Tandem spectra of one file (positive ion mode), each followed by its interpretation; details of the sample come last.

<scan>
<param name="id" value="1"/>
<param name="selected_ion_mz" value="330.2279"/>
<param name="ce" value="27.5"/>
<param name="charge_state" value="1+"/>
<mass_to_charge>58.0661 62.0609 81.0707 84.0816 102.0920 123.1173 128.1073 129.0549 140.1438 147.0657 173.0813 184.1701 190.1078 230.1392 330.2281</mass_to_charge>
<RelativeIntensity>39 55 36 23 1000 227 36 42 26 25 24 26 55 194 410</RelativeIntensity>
<annotation>"" "C2H8NO+" "" "" "C5H12NO+" "C9H15+" "" "C6H9O3+" "" "" "" "" "C8H16NO4+" "C11H20NO4+" "C17H32NO5+ (precursor)"</annotation>
</scan>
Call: Likely formula C17H31NO5 ([M+H]+, ion C17H32NO5+). Class: Fatty Acyls. (p = 0.87). Eluted at 51 s.
Ranked candidates for C17H31NO5 [M+H]+: CCOC(=O)CCC(=O)OC1CC(C)(C)N(CCO)C(C)(C)C1 (in silico) (20%); CCOC(=O)CCC(=O)OC(C)N1C(C)(C)CC(O)CC1(C)C (3%); none of these (77%)

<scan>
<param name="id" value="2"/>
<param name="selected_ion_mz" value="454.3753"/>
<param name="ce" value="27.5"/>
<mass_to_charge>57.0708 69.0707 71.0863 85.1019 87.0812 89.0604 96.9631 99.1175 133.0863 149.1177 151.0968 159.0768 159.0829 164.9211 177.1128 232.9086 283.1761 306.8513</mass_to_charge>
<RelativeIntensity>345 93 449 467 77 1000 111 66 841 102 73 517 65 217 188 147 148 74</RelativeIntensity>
<annotation>"C4H9+" "C5H9+" "C5H11+" "C6H13+" "C5H11O+" "C4H9O2+" "" "C7H15+" "C6H13O3+" "C7H17O3+" "C6H15O4+" "" "" "" "C8H17O4+" "" "C12H27O7+" ""</annotation>
</scan>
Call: [M+NH4]+ of C23H48O7; a weak lead is CCCCCCCCCCCOCCOCCOCCOCCOCCOCCO or something close to it. Class: Organooxygen compounds. (p = 0.51). Eluted at 122 s.

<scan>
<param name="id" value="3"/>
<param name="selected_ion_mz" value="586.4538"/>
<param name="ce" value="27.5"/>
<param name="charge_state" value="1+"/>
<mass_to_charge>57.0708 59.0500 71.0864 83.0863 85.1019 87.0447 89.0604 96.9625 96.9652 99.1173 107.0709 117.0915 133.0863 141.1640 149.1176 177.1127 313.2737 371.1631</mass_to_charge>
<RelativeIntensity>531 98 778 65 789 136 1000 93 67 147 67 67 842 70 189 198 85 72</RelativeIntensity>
<annotation>"C4H9+" "C3H7O+" "C5H11+" "C6H11+" "C6H13+" "C4H7O2+" "C4H9O2+" "" "" "C7H15+" "C4H11O3+" "C6H13O2+" "C6H13O3+" "C10H21+" "C7H17O3+" "C8H17O4+" "" ""</annotation>
</scan>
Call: [M+NH4]+ of C29H60O10; a weak lead is CCCCCCCCCCCOCCOCCOCCOCCOCCOCCOCCOCCOCCO or something close to it. Class: Organooxygen compounds. (p = 0.58). Eluted at 133 s.
Ranked candidates for C29H60O10 [M+NH4]+: CCCCCCCCCCCOCCOCCOCCOCCOCCOCCOCCOCCOCCO (58%); none of these (42%)

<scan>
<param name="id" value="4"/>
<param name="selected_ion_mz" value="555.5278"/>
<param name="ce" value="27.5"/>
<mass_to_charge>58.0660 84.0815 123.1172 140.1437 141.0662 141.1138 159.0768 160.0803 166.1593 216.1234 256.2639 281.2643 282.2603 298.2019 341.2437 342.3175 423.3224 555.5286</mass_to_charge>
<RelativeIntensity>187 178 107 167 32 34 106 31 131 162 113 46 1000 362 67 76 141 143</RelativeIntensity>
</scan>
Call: Low-mass fragments fit 166.1593 C11H20N+, 159.0768 C6H11N2O3+, 140.1437 C9H18N+, 123.1172 C9H15+, 84.0815 C5H10N+. Formula: undetermined. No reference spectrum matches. Eluted at 69 s.

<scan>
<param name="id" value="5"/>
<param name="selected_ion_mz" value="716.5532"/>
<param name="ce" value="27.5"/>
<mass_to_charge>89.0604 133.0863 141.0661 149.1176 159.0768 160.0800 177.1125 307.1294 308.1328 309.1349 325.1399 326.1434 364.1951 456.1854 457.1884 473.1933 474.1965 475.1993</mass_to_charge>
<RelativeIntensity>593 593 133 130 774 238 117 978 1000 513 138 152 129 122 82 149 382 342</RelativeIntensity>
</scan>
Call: Ion formula probably C36H78NO12+. The call may need more than this one scan. The spectrum may be mixed. Eluted at 221 s.

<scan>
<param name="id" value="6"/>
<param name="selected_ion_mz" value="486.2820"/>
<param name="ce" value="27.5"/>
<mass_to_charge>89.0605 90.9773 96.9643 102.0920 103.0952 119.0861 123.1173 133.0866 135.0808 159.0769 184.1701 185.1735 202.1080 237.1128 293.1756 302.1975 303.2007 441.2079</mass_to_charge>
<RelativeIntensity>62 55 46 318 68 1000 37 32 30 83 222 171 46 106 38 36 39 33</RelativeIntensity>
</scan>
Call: Low-mass fragments fit 159.0769 C6H11N2O3+, 119.0861 C9H11+, 102.0920 C5H12NO+, 89.0605 C4H9O2+. Formula: undetermined. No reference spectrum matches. Eluted at 64 s.

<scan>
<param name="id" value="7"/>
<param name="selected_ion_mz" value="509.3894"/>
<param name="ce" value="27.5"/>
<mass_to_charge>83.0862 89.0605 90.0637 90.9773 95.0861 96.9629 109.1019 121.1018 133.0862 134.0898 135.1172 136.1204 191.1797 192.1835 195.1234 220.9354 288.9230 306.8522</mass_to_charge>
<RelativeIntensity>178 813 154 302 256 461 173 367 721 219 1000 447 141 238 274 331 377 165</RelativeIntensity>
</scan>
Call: Likely formula C26H50O8 ([M+NH4]+, ion C26H54NO8+). What was isolated is the M+1 isotope of that ion. (p = 0.72). Eluted at 135 s.

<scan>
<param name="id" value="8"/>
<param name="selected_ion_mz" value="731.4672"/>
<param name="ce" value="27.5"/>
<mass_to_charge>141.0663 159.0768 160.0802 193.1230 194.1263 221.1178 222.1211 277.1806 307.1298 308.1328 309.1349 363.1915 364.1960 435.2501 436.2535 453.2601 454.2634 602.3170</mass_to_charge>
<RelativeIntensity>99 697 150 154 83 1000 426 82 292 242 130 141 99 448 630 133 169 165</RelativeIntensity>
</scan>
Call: Low-mass fragments fit 159.0768 C6H11N2O3+, 141.0663 C6H9N2O2+. Formula: undetermined. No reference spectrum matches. Eluted at 210 s.

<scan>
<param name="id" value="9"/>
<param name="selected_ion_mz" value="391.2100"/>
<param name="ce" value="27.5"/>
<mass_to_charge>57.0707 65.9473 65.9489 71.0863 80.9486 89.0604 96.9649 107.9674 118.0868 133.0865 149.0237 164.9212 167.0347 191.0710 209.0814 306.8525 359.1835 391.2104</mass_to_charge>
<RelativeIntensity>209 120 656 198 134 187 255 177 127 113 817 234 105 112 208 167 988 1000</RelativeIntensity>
<annotation>"C4H9+" "" "" "C5H11+" "" "C4H9O2+" "" "" "" "C6H13O3+" "C8H5O3+" "" "C8H7O4+" "C11H11O3+" "C11H13O4+" "" "C19H28NaO5+ (loss of CH4O)" "C20H32NaO6+ (precursor)"</annotation>
</scan>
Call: Ion formula probably C20H32NaO6+. (p = 0.57). Eluted at 85 s.

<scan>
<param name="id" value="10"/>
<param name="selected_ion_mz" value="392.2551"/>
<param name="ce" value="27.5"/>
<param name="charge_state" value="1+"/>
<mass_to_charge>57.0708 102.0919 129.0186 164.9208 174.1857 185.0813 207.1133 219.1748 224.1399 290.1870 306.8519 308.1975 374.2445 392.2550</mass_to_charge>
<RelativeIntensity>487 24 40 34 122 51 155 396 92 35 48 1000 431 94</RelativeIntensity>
<annotation>"C4H9+" "" "" "" "C10H24NO+" "C9H13O4+" "C11H15N2O2+" "C15H23O+" "C11H18N3O2+" "" "" "C16H26N3O3+ (loss of C5H8O)" "C21H32N3O3+ (loss of H2O)" "C21H34N3O4+ (precursor)"</annotation>
</scan>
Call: Likely formula C21H33N3O4 ([M+H]+, ion C21H34N3O4+). A better scan would help confirm this. (p = 0.70). Eluted at 78 s.
Ranked candidates for C21H33N3O4 [M+H]+: CC(C)(C)C(=O)Nc1cc(NC(=O)C(C)(C)C)c(O)c(NC(=O)C(C)(C)C)c1 (in silico) (12%); none of these (88%)

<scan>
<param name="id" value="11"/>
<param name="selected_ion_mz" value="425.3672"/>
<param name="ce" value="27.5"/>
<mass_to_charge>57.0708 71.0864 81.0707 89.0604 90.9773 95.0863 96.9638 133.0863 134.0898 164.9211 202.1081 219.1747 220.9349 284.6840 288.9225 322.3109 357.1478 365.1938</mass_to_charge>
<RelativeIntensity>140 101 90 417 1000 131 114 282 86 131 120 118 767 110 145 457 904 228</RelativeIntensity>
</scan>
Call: Composition C22H50NO6+; not identified further. What was isolated is the M+1 isotope of that ion. The spectrum may be mixed. Eluted at 195 s.

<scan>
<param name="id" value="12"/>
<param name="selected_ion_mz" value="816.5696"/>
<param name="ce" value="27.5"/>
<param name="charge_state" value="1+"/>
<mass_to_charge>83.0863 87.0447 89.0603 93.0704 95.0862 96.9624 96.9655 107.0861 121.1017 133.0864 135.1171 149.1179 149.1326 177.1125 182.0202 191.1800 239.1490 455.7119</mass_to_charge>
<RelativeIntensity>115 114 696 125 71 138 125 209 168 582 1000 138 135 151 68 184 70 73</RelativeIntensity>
<annotation>"C6H11+" "C4H7O2+" "C4H9O2+" "C7H9+" "C7H11+" "" "" "C8H11+" "C9H13+" "C6H13O3+" "C10H15+" "C7H17O3+" "C11H17+" "C8H17O4+" "" "C14H23+" "C10H23O6+" ""</annotation>
</scan>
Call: Ion formula probably C40H82NO15+. The call may need more than this one scan. (p = 0.83). Eluted at 10 s.
Ranked candidates for C40H78O15 [M+NH4]+: CCCCCCCC(=O)OCCOCCOCCOCCOCCOCCOCCOCCOCCOCCOCCOCCOC(=O)CCCCCCC (31%); CCCCCCCCCC(=O)OCCOCCOCCOCCOCCOCCOCCOCCOCCOCCOCCOCCOC(=O)CCCCC (8%); CCCCC(CC)C(=O)OCCOCCOCCOCCOCCOCCOCCOCCOCCOCCOCCOCCOC(=O)C(CC)CCCC (8%); CCCCCCCC(=O)OCCOCCOCCOCCOCCOCCOCCOCCOCCOCCOCCOCCOC(=O)C(CC)CCCC (6%); none of these (47%)

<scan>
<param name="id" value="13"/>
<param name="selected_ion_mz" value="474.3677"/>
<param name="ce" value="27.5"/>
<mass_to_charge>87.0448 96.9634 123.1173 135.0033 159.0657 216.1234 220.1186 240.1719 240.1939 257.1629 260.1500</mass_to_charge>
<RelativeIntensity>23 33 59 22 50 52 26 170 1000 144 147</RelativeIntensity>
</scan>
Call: Low-mass fragments fit 159.0657 C7H11O4+, 123.1173 C9H15+. Formula: undetermined. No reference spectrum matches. Eluted at 52 s.

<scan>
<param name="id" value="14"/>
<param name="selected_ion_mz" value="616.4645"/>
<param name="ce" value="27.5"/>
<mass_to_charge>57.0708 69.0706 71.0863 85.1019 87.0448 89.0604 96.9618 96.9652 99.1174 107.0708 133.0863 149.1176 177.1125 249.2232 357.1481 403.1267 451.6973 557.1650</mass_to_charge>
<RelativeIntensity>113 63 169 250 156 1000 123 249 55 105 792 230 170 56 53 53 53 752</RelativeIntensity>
<annotation>"C4H9+" "C5H9+" "C5H11+" "C6H13+" "C4H7O2+" "C4H9O2+" "" "" "C7H15+" "C4H11O3+" "C6H13O3+" "C7H17O3+" "C8H17O4+" "C17H29O+" "" "" "" ""</annotation>
</scan>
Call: [M+NH4]+ of C30H62O11; a weak lead is CCCCCCCCCCOCCOCCOCCOCCOCCOCCOCCOCCOCCOCCO or something close to it. Class: Organooxygen compounds. (p = 0.52). Eluted at 107 s.
Ranked candidates for C30H62O11 [M+NH4]+: CCCCCCCCCCOCCOCCOCCOCCOCCOCCOCCOCCOCCOCCO (39%); CCCCCCCCCCCCOOCCOCCOCCOCCOCCOCCOCCOCCOCCO (12%); none of these (49%)

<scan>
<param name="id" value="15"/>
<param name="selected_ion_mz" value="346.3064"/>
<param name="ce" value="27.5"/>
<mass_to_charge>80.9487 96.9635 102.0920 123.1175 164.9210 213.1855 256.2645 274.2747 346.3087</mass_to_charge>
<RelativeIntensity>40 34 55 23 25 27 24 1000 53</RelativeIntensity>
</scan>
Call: Low-mass fragments fit 102.0920 C5H12NO+. Candidate ion formulas, none certain: C18H40N3O3+ 0.20. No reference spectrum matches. Eluted at 67 s.

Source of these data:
Source: Homo sapiens
Mass spectrometer: Thermo Q Exactive Orbitrap
Study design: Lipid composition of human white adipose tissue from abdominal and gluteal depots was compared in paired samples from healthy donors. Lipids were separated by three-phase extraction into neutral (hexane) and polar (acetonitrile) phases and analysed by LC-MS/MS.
Sample metadata: material: adipose tissue; clinical group: healthy; extract: acetonitrile phase (polar lipids); extraction phase: ACN; sample source: Abdominal WAT
Dataset: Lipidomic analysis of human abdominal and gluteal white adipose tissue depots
